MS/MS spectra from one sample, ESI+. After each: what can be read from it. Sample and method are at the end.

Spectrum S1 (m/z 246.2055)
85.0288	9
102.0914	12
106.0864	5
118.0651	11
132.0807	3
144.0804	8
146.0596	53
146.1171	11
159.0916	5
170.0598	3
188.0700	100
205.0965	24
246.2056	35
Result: Ion formula probably C13H28NO3+. This spectrum alone may not be enough to confirm it. Some main peaks are unassigned, so the spectrum may be mixed. It comes off at 279 s. CE 35.

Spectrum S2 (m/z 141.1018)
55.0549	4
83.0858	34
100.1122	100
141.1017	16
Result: Ion formula probably C7H13N2O+. Some main peaks are unassigned, so the spectrum may be mixed. The spectrum may be mixed. It comes off at 251 s. CE 35.

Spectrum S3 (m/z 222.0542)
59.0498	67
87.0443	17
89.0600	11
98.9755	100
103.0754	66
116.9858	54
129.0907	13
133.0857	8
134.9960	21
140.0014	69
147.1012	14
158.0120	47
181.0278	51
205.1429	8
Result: Likely calcium adduct ion: CaC8H12N3O2+. The spectrum may be mixed. It comes off at 282 s. CE 35.

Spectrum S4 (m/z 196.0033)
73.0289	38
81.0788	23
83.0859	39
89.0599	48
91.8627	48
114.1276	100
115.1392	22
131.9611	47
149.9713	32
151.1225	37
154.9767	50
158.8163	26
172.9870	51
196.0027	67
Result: Not annotated. It comes off at 277 s. CE 35.

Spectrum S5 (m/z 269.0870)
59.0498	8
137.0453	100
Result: [M+H]+ of C10H12N4O5; best candidate, uncertain: Inosine, O=c1nc[nH]c2c1ncn2C1OC(CO)C(O)C1O. It comes off at 250 s. CE 35.
Ranked candidates for C10H12N4O5 [M+H]+: Inosine, O=c1nc[nH]c2c1ncn2C1OC(CO)C(O)C1O 0.62; Allopurinol riboside, OCC1OC(n2ncc3c(O)ncnc32)C(O)C1O 0.14; something else 0.24
Fragment ions: 137.0453: C5H5N4O+; 59.0498: C3H7O+

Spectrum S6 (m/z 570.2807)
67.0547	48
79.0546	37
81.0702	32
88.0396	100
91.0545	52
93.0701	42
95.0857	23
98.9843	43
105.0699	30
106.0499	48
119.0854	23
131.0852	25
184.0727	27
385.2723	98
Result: A weak lead: LPS 22:6, C28H44NO9P, [M+H]+. It comes off at 263 s. CE 35.
Fragment ions: 385.2723: C25H37O3+; 184.0727: C5H15NO4P+; 131.0852: C10H11+; 119.0854: C9H11+; 106.0499: C3H8NO3+; 105.0699: C8H9+; 98.9843: H4O4P+; 95.0857: C7H11+; 93.0701: C7H9+; 91.0545: C7H7+; 88.0396: C3H6NO2+; 81.0702: C6H9+; 79.0546: C6H7+; 67.0547: C5H7+

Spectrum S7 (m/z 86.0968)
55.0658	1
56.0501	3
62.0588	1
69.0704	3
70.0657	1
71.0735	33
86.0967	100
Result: Ion formula probably C5H12N+. It comes off at 268 s. CE 35.
Ranked candidates: n,n,n-trimethylethenaminium, C=C[N+](C)(C)C as [M]+ 0.17; diethyl(methanidylidene)azanium, [CH-]=[N+](CC)CC as [M+H]+ 0.07; N-ethenyl-N-methylethanamine, C=CN(C)CC as [M+H]+ 0.03; something else 0.73
Fragment ions: 86.0967: precursor; 69.0704: C5H9+ loss of NH3; 56.0501: C3H6N+ loss of C2H6

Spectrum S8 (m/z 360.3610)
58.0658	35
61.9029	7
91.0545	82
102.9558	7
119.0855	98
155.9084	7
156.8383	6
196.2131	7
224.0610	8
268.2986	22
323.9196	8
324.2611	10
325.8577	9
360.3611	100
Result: Low-mass fragments fit 119.0855 C9H11+, 91.0545 C7H7+. Commonly read as 91.0545 (benzyl or tropylium), though other structures fit. It comes off at 253 s. CE 35.

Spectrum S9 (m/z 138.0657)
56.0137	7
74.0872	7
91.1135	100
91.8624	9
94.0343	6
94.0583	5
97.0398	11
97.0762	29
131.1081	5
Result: Ion formula probably C6H8N3O+. This spectrum alone may not be enough to confirm it. Some main peaks are unassigned, so the spectrum may be mixed. It comes off at 250 s. CE 35.

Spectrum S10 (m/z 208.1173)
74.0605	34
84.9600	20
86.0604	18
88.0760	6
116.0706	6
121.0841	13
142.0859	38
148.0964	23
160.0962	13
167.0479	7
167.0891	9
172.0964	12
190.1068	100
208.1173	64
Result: C8H18NO5+; most likely C8H17NO5 as [M+H]+. No structure assigned. It comes off at 271 s. CE 35.
Fragment ions: 208.1173: precursor; 190.1068: C8H16NO4+ loss of H2O; 172.0964: C8H14NO3+ loss of 2 H2O; 160.0962: C7H14NO3+ loss of CH4O2; 148.0964: C6H14NO3+ loss of C2H4O2; 142.0859: C7H12NO2+ loss of CH6O3; 116.0706: C5H10NO2+ loss of C3H8O3; 88.0760: C4H10NO+; 86.0604: C4H8NO+; 74.0605: C3H8NO+

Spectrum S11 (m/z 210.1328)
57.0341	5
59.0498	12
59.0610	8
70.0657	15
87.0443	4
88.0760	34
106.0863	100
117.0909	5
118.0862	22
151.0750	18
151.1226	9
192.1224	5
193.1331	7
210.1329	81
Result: Tentatively bis-tris, OCCN(CCO)C(CO)(CO)CO or a related isomer (C8H19NO5, [M+H]+). It comes off at 252 s. CE 35.
Ranked candidates for C8H19NO5 [M+H]+: bis-tris, OCCN(CCO)C(CO)(CO)CO 0.29; something else 0.71
Fragment ions: 210.1329: precursor; 192.1224: C8H18NO4+ loss of H2O; 118.0862: C5H12NO2+ loss of C3H8O3; 117.0909: C6H13O2+ loss of C2H7NO3; 106.0863: C4H12NO2+; 88.0760: C4H10NO+; 87.0443: C4H7O2+; 70.0657: C4H8N+; 59.0498: C3H7O+; 57.0341: C3H5O+

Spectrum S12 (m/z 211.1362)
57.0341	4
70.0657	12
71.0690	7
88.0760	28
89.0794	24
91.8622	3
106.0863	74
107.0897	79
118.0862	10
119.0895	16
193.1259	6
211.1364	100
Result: Composition C8H20NO5+; not identified further. Likely class: Organonitrogen compounds. What was isolated is the M+1 isotope of that ion. It comes off at 264 s. CE 35.

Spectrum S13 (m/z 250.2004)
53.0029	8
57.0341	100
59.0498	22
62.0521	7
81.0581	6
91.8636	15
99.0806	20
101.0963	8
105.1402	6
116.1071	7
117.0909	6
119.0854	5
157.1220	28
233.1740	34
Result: C12H28NO4+; most likely C12H24O4 as [M+NH4]+. No structure assigned. It comes off at 272 s. CE 35.
Fragment ions: 233.1740: C12H25O4+ loss of NH3; 157.1220: C9H17O2+ loss of C3H11NO2; 119.0854: C9H11+; 117.0909: C6H13O2+; 101.0963: C6H13O+; 99.0806: C6H11O+; 59.0498: C3H7O+; 57.0341: C3H5O+; 53.0029: C3HO+

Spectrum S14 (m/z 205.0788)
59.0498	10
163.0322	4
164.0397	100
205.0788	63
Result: Ion formula probably C11H13N2S+. This spectrum alone may not be enough to confirm it. It comes off at 244 s. CE 35.
Fragment ions: 205.0788: precursor; 164.0397: C8H8N2S+•; 163.0322: C8H7N2S+ loss of C3H6

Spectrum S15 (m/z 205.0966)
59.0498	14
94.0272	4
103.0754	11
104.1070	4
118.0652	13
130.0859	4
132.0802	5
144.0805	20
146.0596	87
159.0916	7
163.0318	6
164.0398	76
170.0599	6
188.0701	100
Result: Losses from the precursor: NH3 to 188.0701. Low-mass fragments fit 159.0916 C10H11N2+, 146.0596 C9H8NO+, 144.0805 C10H10N+, 118.0652 C8H8N+, 103.0754 C5H11O2+. It comes off at 277 s. CE 35.

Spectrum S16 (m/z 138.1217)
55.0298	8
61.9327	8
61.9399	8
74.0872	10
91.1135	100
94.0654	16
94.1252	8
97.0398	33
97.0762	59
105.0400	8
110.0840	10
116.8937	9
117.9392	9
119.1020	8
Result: Not annotated. The spectrum may be mixed. It comes off at 273 s. CE 35.

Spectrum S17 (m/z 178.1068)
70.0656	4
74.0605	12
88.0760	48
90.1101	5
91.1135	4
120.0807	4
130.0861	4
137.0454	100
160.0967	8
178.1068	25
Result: C7H16NO4+; most likely C7H15NO4 as [M+H]+. No structure assigned. Some main peaks are unassigned, so the spectrum may be mixed. It comes off at 271 s. CE 35.

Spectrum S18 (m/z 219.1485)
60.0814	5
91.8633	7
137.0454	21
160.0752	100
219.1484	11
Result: Composition C13H19N2O+; not identified further. Likely class: Indoles and derivatives. It comes off at 239 s. CE 35.
Ranked candidates for C13H19N2O [M]+: Cinobufotenine, C[N+](C)(C)CCc1c[nH]c2ccc(O)cc12 0.30; something else 0.70
Fragment ions: 219.1484: precursor; 160.0752: C10H10NO+ loss of C3H9N; 60.0814: C3H10N+

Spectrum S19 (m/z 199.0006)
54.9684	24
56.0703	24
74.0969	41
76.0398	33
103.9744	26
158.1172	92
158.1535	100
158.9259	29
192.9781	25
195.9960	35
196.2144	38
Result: Not annotated. It comes off at 273 s. CE 35.

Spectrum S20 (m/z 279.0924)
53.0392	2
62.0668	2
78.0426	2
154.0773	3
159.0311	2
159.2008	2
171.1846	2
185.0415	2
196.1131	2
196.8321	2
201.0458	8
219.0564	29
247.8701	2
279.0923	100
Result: Ion formula probably C18H16OP+. It comes off at 279 s. CE 35.

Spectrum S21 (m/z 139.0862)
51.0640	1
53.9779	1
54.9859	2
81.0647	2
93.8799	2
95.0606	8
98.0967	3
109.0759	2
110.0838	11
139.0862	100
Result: Ion formula probably C7H11N2O+. It comes off at 275 s. CE 35.
Fragment ions: 139.0862: precursor; 109.0759: C6H9N2+ loss of CH2O; 95.0606: C5H7N2+ loss of C2H4O

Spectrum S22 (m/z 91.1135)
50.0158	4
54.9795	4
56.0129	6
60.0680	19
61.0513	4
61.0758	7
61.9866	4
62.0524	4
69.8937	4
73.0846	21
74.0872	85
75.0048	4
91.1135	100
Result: Losses from the precursor: NH3 to 74.0872. It comes off at 281 s. CE 35.

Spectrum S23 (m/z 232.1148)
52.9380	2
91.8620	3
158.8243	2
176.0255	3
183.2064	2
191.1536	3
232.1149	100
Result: Composition C8H19NNaO5+; not identified further. This ion alone may not settle the call. It comes off at 269 s. CE 35.

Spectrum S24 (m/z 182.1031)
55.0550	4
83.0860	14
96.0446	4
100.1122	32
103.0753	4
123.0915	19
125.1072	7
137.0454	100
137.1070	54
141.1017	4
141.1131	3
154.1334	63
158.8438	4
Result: Losses from the precursor: C2H7N to 137.0454. Low-mass fragments fit 137.1070 C8H13N2+, 137.0454 C5H5N4O+, 125.1072 C7H13N2+, 123.0915 C7H11N2+. The spectrum may be mixed. It comes off at 248 s. CE 35.

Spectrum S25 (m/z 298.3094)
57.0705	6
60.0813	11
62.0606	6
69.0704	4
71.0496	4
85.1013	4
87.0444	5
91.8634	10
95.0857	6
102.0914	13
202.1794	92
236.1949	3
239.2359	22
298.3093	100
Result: Composition C19H40NO+; not identified further. It comes off at 258 s. CE 35.

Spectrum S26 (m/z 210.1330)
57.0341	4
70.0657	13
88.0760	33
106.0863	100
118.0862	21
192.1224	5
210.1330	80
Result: Likely bis-tris, OCCN(CCO)C(CO)(CO)CO (C8H19NO5, [M+H]+). Likely class: Organonitrogen compounds. It comes off at 275 s. CE 35.
Ranked candidates for C8H19NO5 [M+H]+: bis-tris, OCCN(CCO)C(CO)(CO)CO 0.87; something else 0.13
Fragment ions: 210.1330: precursor; 192.1224: C8H18NO4+ loss of H2O; 118.0862: C5H12NO2+ loss of C3H8O3; 106.0863: C4H12NO2+ from *N(CCO)CCO; 88.0760: C4H10NO+; 70.0657: C4H8N+

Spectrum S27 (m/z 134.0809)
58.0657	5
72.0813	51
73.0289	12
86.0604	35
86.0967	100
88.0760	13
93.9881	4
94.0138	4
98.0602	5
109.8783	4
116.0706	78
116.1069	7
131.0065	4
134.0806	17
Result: C5H12NO3+; most likely C5H11NO3 as [M+H]+. No structure assigned. It comes off at 272 s. CE 35.
Ranked candidates for C5H11NO3 [M+H]+: N-Lactoyl ethanolamine, CC(O)C(=O)NCCO 0.06; N,N-Bis(2-hydroxyethyl)formamide, O=CN(CCO)CCO 0.04; something else 0.90
Fragment ions: 134.0806: precursor; 116.0706: C5H10NO2+ loss of H2O; 98.0602: C5H8NO+ loss of 2 H2O; 88.0760: C4H10NO+ loss of CH2O2; 86.0604: C4H8NO+ loss of CH4O2; 73.0289: C3H5O2+ loss of C2H7NO; 72.0813: C4H10N+ loss of CH2O3; 58.0657: C3H8N+ loss of C2H4O3

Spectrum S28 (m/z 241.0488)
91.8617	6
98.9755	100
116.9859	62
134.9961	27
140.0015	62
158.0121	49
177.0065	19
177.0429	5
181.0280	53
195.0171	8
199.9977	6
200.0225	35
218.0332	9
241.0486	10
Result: Likely calcium adduct ion: CaC8H13N2O4+. It comes off at 275 s. CE 35.

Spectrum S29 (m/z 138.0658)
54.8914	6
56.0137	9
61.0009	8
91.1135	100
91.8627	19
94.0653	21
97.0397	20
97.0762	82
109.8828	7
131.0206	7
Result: Ion formula probably C6H8N3O+. This spectrum alone may not be enough to confirm it. Some main peaks are unassigned, so the spectrum may be mixed. It comes off at 272 s. CE 35.

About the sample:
Instrument: Thermo Q Exactive Orbitrap
Sample: run type: pooled QC; method: HILIC, positive ion mode; chromatography: HILIC; Thermo Accucore Amide HILIC (150 x 2.1mm, 2.6um); sample source: Tectum; material: Eye tissue
Project: Metabolomic analysis of Axon Regeneration in Xenopus laevis Tectum
